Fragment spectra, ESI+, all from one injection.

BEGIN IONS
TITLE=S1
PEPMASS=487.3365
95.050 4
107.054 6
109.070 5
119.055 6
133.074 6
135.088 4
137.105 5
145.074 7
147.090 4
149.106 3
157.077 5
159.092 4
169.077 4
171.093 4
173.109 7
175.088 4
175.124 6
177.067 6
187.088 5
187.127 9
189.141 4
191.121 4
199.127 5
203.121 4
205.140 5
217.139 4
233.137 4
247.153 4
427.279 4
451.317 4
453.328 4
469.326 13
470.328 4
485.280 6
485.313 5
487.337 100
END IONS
Precursor loses H2O to 469.326. Low-mass fragments fit 159.092 C10H11N2+. Commonly read as 159.092 (tryptophan immonium), though other structures fit. Retention 3.9 min.

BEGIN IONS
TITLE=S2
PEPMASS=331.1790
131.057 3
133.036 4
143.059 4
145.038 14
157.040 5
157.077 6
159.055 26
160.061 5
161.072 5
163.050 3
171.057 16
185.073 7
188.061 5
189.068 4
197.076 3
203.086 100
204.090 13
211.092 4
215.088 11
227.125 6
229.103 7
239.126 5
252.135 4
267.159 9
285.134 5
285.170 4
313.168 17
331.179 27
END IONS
Precursor loses H2O to 313.168. Candidate ion formulas, none certain: C15H28N2O4P+ 0.52. If right, neutral C15H27N2O4P, [M+H]+. Under C15H28N2O4P+: assigned ions: 313.168 C15H26N2O3P+, 252.135 C10H23NO4P+, 189.068 C8H14O3P+, 161.072 C9H9N2O+, 159.055 C9H7N2O+, 157.077 C10H9N2+, 157.040 C9H5N2O+. Retention 4.0 min.

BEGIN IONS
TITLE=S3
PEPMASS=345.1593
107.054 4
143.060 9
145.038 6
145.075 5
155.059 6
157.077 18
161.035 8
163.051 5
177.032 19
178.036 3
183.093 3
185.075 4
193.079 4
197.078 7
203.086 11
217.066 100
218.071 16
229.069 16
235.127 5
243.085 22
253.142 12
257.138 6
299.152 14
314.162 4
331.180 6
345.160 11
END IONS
Precursor loses CH2O2 to 299.152. Low-mass fragments fit 143.060 C9H7N2+. Retention 4.0 min.

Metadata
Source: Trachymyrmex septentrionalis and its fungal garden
MS platform: impact HD
Latitude and longitude as deposited: 34.58 N, 78.45 W
Extract: dichloromethane:methanol 2:1
Material: fungus garden
Dataset: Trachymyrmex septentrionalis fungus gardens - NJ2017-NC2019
